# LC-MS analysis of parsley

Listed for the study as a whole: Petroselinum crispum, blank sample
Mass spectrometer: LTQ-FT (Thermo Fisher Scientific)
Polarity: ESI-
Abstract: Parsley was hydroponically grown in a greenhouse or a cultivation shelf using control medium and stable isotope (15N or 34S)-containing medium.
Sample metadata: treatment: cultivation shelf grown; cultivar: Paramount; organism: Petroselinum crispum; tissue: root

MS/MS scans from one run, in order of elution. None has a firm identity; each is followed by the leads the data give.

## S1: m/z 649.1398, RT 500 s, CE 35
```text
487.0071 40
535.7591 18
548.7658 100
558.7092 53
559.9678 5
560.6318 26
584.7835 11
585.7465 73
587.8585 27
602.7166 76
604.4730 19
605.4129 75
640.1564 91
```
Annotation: Reads as inorganic or metal-containing ion. (p = 0.65)

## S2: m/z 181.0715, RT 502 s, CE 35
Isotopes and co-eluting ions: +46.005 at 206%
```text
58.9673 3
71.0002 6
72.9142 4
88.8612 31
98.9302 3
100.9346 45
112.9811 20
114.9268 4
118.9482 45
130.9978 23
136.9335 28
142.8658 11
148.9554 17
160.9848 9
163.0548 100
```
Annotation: Ion formula C6H13O6-; adduct and structure open. A better scan would help confirm this. Some main peaks are unassigned, so the spectrum may be mixed.

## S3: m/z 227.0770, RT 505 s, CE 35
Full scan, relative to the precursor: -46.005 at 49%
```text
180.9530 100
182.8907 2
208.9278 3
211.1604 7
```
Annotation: Tentative composition C7H15O8-. A better scan would help confirm this. Some main peaks are unassigned, so the spectrum may be mixed.

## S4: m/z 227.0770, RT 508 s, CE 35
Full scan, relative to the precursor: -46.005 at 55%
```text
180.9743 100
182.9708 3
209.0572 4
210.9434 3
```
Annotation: Tentative composition C7H15O8-. A better scan would help confirm this. Some main peaks are unassigned, so the spectrum may be mixed.

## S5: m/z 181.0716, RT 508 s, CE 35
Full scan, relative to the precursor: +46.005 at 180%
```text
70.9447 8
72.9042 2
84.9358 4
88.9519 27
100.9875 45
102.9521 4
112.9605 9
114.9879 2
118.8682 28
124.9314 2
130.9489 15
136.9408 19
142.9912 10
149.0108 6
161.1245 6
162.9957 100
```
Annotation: Ion formula C6H13O6-; adduct and structure open. Some main peaks are unassigned, so the spectrum may be mixed.

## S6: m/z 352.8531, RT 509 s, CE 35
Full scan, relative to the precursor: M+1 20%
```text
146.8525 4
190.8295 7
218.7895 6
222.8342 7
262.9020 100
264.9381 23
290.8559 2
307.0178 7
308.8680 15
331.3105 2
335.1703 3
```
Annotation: Reads as inorganic or metal-containing ion. A better scan would help confirm this. (p = 0.78)

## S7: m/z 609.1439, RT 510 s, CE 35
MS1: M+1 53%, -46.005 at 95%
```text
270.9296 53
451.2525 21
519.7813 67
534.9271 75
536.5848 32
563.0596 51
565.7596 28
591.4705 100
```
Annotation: Tentative composition C27H29O16-. A better scan would help confirm this. Some main peaks are unassigned, so the spectrum may be mixed.

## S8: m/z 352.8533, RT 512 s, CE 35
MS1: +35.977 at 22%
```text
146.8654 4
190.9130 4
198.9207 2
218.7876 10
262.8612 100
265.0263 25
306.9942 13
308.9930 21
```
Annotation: Reads as inorganic or metal-containing ion. A better scan would help confirm this. (p = 0.78)

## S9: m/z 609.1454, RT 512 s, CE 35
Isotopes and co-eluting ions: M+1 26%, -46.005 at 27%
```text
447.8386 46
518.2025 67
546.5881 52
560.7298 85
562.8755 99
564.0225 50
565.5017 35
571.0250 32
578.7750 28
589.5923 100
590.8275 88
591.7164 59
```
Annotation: Tentative composition C27H29O16-. Some main peaks are unassigned, so the spectrum may be mixed.

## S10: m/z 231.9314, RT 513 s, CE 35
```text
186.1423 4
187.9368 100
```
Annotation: Reads as inorganic or metal-containing ion. (p = 0.65)

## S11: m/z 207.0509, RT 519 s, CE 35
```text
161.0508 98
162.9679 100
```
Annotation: Tentative composition C7H11O7-. Some main peaks are unassigned, so the spectrum may be mixed.

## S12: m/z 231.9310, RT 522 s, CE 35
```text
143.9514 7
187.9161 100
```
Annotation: Reads as inorganic or metal-containing ion. (p = 0.65) The spectrum may be mixed.

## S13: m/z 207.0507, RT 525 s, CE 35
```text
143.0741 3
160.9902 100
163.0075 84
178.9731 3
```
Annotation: Tentative composition C7H11O7-. A better scan would help confirm this. Some main peaks are unassigned, so the spectrum may be mixed.

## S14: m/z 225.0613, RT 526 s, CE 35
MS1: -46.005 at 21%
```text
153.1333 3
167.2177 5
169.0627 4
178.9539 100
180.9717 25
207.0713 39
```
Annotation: Ion formula C7H13O8-; adduct and structure open. A better scan would help confirm this. Some main peaks are unassigned, so the spectrum may be mixed.

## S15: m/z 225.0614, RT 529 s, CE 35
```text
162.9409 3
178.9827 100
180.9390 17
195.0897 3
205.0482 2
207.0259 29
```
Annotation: Ion formula C7H13O8-; adduct and structure open. A better scan would help confirm this. Some main peaks are unassigned, so the spectrum may be mixed. The spectrum may be mixed.

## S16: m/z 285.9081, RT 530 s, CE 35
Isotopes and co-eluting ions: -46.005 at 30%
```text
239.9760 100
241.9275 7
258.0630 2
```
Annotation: Reads as inorganic or metal-containing ion. (p = 0.65)

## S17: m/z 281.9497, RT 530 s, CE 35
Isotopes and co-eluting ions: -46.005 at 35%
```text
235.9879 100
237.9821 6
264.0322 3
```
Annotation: Reads as inorganic or metal-containing ion. (p = 0.65)

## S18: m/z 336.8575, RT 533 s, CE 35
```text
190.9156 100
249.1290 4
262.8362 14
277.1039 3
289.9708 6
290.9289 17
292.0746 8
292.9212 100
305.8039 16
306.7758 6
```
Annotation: Reads as inorganic or metal-containing ion. (p = 0.65)

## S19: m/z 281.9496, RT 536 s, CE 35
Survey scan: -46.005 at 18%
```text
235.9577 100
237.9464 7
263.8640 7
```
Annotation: Reads as inorganic or metal-containing ion. (p = 0.65)
